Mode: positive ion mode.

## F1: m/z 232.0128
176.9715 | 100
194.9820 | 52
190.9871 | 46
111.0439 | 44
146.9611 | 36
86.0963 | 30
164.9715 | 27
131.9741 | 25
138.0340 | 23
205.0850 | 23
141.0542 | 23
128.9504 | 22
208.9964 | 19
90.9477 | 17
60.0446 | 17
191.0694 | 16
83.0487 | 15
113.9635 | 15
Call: Reads as inorganic or metal-containing ion. Observed at 0.4 min.

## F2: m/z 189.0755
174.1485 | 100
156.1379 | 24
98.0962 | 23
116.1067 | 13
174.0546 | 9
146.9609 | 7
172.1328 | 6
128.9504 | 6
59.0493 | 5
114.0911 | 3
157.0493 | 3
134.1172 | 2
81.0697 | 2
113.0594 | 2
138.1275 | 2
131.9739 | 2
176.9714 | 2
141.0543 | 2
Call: Tentative composition C8H13O5+. A better scan would help confirm this. Much of the strong signal is not assigned to this ion. Observed at 0.4 min.

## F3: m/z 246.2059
246.2060 | 100 C13H28NO3+ precursor
102.0912 | 31 C5H12NO+ (loss of C8H16O2)
146.1173 | 14 C7H16NO2+ (loss of C6H12O)
62.0602 | 7 C2H8NO+ (loss of C11H20O2)
106.0861 | 7 C4H12NO2+ (loss of C9H16O)
73.0283 | 7 C3H5O2+ (loss of C10H23NO)
86.0963 | 5 C5H12N+ (loss of C8H16O3)
113.0343 | 5
123.1167 | 3 C9H15+ (loss of C4H13NO3)
114.0380 | 3
167.0458 | 3
126.0546 | 2
182.0505 | 2
173.9847 | 2
81.0697 | 2 C6H9+ (loss of C7H19NO3)
129.0907 | 2 C7H13O2+ (loss of C6H15NO)
72.0807 | 2 C4H10N+ (loss of C9H18O3)
176.9713 | 2
Call: Tentative composition C13H28NO3+. Observed at 0.4 min.
Candidates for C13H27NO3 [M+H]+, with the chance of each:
CC1(C)CC(O)CC(C)(C)N1CCOCCO (in silico) 0.07
CC(C)(O)CON1C(C)(C)CC(O)CC1(C)C 0.04
not listed 0.89

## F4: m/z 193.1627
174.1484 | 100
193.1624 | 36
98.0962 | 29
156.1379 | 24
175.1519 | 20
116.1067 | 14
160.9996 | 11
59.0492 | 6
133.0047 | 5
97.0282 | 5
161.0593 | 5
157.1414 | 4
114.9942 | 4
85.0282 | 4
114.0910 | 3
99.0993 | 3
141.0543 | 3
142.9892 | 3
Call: [M+H]+ of C9H21NO3, probably Triisopropanolamine, CC(O)CN(CC(C)O)CC(C)O. What was isolated is the M+1 isotope of that ion. Observed at 0.4 min.

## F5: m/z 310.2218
174.1486 | 100 C9H20NO2+ (loss of C5H12O4)
310.2216 | 83 C14H32NO6+ precursor
152.0564 | 26
156.1380 | 25 C9H18NO+ (loss of C5H14O5)
153.0405 | 12
98.0963 | 10 C6H12N+
173.1362 | 7
175.1521 | 6
230.9823 | 6
116.1068 | 5 C6H14NO+ (loss of C8H18O5)
212.9713 | 5
143.0699 | 4 C7H11O3+ (loss of C7H21NO3)
113.0597 | 4 C6H9O2+ (loss of C8H23NO4)
172.1329 | 4
136.0618 | 4
136.0754 | 3
288.0519 | 3
226.9501 | 3
Call: Tentative composition C14H32NO6+. Observed at 0.4 min.

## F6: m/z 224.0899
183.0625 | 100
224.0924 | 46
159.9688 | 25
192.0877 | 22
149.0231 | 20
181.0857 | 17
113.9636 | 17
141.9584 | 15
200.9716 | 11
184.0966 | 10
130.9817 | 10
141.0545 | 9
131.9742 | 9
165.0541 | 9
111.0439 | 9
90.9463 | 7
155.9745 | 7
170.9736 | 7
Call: Fragments with one fitting formula: 141.0545 C7H9O3+, 111.0439 C6H7O2+. Observed at 0.4 min.

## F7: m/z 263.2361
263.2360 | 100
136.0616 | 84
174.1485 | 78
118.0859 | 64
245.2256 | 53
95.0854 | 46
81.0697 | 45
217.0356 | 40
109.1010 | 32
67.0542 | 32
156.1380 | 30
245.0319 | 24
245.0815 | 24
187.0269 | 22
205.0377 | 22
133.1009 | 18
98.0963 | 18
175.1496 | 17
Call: The ion is C18H31O+. Observed at 0.4 min.

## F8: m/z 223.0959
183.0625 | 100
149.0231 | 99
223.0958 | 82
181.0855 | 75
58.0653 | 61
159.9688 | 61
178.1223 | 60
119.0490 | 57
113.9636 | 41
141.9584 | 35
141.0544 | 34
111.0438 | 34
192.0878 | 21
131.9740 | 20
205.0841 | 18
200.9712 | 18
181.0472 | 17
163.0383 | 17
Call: The ion is C12H15O4+. Observed at 0.4 min.

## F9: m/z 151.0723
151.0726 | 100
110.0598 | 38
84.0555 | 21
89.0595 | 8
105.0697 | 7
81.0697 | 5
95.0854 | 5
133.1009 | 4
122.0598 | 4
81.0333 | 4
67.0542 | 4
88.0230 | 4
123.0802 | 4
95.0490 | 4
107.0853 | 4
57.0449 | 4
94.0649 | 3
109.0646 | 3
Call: Tentative composition C7H12NaO2+. This ion alone may not settle the call. Observed at 0.4 min.

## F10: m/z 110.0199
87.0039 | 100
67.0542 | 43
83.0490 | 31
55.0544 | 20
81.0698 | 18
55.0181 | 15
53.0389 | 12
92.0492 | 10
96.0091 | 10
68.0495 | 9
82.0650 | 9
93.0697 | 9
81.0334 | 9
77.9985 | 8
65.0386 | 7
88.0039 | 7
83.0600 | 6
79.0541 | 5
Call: Fragments with one fitting formula: 65.0386 C5H5+, 55.0181 C3H3O+. Observed at 0.4 min.

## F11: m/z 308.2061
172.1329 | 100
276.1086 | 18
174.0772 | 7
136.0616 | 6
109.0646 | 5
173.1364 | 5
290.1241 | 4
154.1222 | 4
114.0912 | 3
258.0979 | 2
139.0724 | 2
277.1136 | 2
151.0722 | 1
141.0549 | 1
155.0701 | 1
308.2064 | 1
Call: Ranked ion formulas (unconfirmed): C14H30NO6+ 0.63. Assuming C14H30NO6+: fragments: 172.1329 C9H18NO2+, 109.0646 C7H9O+. Observed at 0.4 min.

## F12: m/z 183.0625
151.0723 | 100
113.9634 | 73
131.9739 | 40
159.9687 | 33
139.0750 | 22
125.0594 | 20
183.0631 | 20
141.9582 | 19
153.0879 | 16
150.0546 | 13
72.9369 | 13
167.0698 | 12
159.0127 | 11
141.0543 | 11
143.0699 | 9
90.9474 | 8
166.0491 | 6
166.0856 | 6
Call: C7H12NaO4+; most likely C7H12O4 as [M+Na]+. No structure assigned. Much of the strong signal is not assigned to this ion. Observed at 0.4 min.

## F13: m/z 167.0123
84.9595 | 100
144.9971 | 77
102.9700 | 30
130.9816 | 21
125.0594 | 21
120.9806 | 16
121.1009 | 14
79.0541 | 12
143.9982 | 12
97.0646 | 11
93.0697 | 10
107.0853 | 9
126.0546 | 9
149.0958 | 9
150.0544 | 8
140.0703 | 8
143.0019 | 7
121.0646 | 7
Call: Reads as inorganic or metal-containing ion. Observed at 0.4 min.

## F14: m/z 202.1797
202.1797 | 100 C11H24NO2+ precursor
102.0911 | 28 C5H12NO+ (loss of C6H12O)
62.0601 | 11 C2H8NO+ (loss of C9H16O)
165.0907 | 6
139.0725 | 4
183.1010 | 4
79.0541 | 4 C6H7+ (loss of C5H17NO2)
183.9924 | 3
151.0724 | 3
86.0962 | 3 C5H12N+ (loss of C6H12O2)
166.0942 | 2
143.0700 | 2
125.0595 | 2
137.0960 | 2
93.0697 | 2 C7H9+ (loss of C4H15NO2)
121.1008 | 2 C9H13+ (loss of C2H11NO2)
119.0852 | 2
147.0801 | 2
Call: C11H24NO2+; most likely C11H23NO2 as [M+H]+. No structure assigned. Observed at 0.4 min.
Candidates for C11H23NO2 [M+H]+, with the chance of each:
4-Hydroxy-1-(2-hydroxyethyl)-2,2,6,6-tetramethylpiperidine, CC1(C)CC(O)CC(C)(C)N1CCO 0.22
not listed 0.78

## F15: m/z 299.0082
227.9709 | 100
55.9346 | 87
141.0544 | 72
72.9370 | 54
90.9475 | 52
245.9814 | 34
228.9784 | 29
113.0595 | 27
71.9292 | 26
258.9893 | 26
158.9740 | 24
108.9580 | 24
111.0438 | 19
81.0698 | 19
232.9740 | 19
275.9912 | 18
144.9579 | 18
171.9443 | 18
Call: Reads as iron adduct ion (FeC10H13NO6+). Observed at 0.5 min.

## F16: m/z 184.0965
184.0964 | 100 C9H14NO3+ precursor
151.0723 | 91
139.0751 | 36 C8H11O2+ (loss of CH3NO)
125.0595 | 32 C7H9O2+ (loss of C2H5NO)
167.0698 | 21 C9H11O3+ (loss of NH3)
153.0879 | 16
166.0856 | 11 C9H12NO2+ (loss of H2O)
102.0911 | 11 C5H12NO+ (loss of C4H2O2)
121.1009 | 9
152.0755 | 9
81.0697 | 8 C6H9+ (loss of C3H5NO3)
143.0700 | 7 C7H11O3+ (loss of C2H3N)
166.0493 | 7
84.9595 | 7
167.1061 | 6
97.0646 | 6 C6H9O+ (loss of C3H5NO2)
141.0543 | 5 C7H9O3+ (loss of C2H5N)
157.0856 | 5 C8H13O3+ (loss of HCN)
Call: The ion is C9H14NO3+. May be an in-source fragment. Observed at 0.5 min.

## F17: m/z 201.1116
165.0907 | 100 C10H13O2+ (loss of 2 H2O)
201.1110 | 74 C10H17O4+ precursor
183.1016 | 73 C10H15O3+ (loss of H2O)
139.0724 | 71
151.0724 | 69
131.9740 | 43
79.0541 | 38 C6H7+ (loss of C4H10O4)
93.0697 | 33 C7H9+ (loss of C3H8O4)
137.0959 | 33 C9H13O+ (loss of CH2O2 + H2O)
177.9795 | 29
147.0801 | 28 C10H11O+ (loss of 3 H2O)
119.0853 | 27 C9H11+ (loss of CH6O4)
81.0334 | 27 C5H5O+ (loss of C5H12O3)
149.9846 | 26
121.1010 | 26 C9H13+ (loss of CH4O4)
102.0912 | 25
159.9689 | 24
141.0542 | 22 C7H9O3+ (loss of C3H8O)
Call: C10H17O4+; most likely C10H16O4 as [M+H]+. No structure assigned. Observed at 0.5 min.

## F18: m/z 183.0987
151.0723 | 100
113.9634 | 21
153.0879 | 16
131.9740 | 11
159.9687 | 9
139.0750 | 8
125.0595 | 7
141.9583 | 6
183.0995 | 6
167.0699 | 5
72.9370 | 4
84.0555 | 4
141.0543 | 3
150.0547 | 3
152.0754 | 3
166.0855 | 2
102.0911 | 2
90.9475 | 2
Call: Tentative composition C6H11N6O+. May be an in-source fragment. Observed at 0.5 min.

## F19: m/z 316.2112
316.2111 | 100 C16H30NO5+ precursor
216.1226 | 70 C10H18NO4+ (loss of C6H12O)
176.0914 | 18 C7H14NO4+ (loss of C9H16O)
159.0649 | 13 C7H11O4+ (loss of C9H19NO)
102.0912 | 10 C5H12NO+
88.1119 | 6 C5H14N+
85.0647 | 5 C5H9O+
217.1264 | 5
159.0275 | 5
123.1167 | 5 C9H15+ (loss of C7H15NO5)
177.9792 | 5
175.0573 | 4
70.0650 | 4 C4H8N+
159.9692 | 4
55.9347 | 3
176.0609 | 3
115.0389 | 3 C5H7O3+
84.0806 | 3 C5H10N+
Call: [M+H]+ of C16H29NO5; best candidate, uncertain: COC(=O)CCC(=O)OCCN1C(C)(C)CC(O)CC1(C)C. Observed at 0.5 min.
Candidates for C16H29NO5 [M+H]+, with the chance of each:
COC(=O)CCC(=O)OCCN1C(C)(C)CC(O)CC1(C)C 0.62
C=C(CC(=O)OC)OOCCN1C(C)(C)CC(O)CC1(C)C 0.06
COC(=O)CCC(=O)OCCN1C(C)(C)CCC(O)C1(C)C 0.03
not listed 0.29

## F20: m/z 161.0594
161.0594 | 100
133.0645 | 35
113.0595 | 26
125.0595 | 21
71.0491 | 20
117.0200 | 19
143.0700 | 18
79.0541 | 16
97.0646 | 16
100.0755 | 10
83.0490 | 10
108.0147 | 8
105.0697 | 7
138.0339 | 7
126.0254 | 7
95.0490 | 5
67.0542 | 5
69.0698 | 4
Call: The ion is C10H9O2+. Observed at 0.5 min.

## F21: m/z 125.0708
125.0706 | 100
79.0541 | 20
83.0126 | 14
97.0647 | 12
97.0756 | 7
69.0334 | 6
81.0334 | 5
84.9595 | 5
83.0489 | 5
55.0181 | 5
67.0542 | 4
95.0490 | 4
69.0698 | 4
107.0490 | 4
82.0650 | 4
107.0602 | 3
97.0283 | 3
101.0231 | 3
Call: C6H9N2O+; most likely C6H8N2O as [M+H]+. No structure assigned. Observed at 0.5 min.

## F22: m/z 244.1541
104.1068 | 100 C5H14NO+ (loss of C7H8O3)
244.1541 | 69 C12H22NO4+ precursor
144.1017 | 26 C7H14NO2+ (loss of C5H8O2)
151.0724 | 19
104.0704 | 8 C4H10NO2+ (loss of C8H12O2)
87.0439 | 8 C4H7O2+ (loss of C8H15NO2)
181.0968 | 8
165.0880 | 6
195.0985 | 5
102.0912 | 4 C5H12NO+ (loss of C7H10O3)
151.0367 | 4
88.1119 | 4
85.0646 | 3
123.1166 | 3
193.1383 | 3
100.0754 | 3
213.1091 | 2
105.1100 | 2
Call: Tentative composition C12H22NO4+. Observed at 0.5 min.

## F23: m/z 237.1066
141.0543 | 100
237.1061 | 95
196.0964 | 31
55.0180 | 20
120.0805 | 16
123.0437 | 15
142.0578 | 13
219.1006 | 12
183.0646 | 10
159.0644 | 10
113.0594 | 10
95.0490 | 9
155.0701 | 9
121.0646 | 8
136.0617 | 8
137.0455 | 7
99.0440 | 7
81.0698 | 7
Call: Fragments with one fitting formula: 121.0646 C8H9O+, 120.0805 C8H10N+, 99.0440 C5H7O2+, 95.0490 C6H7O+, 81.0698 C6H9+, 55.0180 C3H3O+. Observed at 0.5 min.

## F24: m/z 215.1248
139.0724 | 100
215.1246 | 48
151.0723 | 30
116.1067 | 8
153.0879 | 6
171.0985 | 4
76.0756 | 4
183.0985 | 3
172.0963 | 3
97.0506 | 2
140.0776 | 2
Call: [M+H]+ of C7H14N6O2; best candidate, uncertain: 2-N,4-N-bis(methoxymethyl)-1,3,5-triazine-2,4,6-triamine, COCNc1nc(N)nc(NCOC)n1. Class: Triazines. Observed at 0.5 min.
Candidates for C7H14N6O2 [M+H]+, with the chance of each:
2-N,4-N-bis(methoxymethyl)-1,3,5-triazine-2,4,6-triamine, COCNc1nc(N)nc(NCOC)n1 0.67
2-N,2-N-bis(methoxymethyl)-1,3,5-triazine-2,4,6-triamine, COCN(COC)c1nc(N)nc(N)n1 0.10
not listed 0.23

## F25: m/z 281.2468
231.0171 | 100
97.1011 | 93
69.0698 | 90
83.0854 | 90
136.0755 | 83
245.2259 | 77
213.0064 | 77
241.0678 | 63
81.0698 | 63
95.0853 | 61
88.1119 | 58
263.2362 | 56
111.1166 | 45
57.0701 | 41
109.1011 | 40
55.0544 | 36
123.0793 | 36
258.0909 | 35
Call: Precursor loses H2O to 263.2362, 2 H2O to 245.2259. Fragments with one fitting formula: 111.1166 C8H15+, 109.1011 C8H13+, 97.1011 C7H13+, 95.0853 C7H11+, 88.1119 C5H14N+, 83.0854 C6H11+, 81.0698 C6H9+, 69.0698 C5H9+, 57.0701 C4H9+, 55.0544 C4H7+. Observed at 0.5 min.

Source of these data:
Study organism: Alternaria
Instrument: Q Exactive
Preparation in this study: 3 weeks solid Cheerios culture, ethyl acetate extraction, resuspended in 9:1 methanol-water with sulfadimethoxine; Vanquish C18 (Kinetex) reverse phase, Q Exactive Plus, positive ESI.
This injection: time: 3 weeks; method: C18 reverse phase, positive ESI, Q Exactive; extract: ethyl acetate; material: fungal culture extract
Data set: Chemical and Genetic Fungal Diversity
Accession: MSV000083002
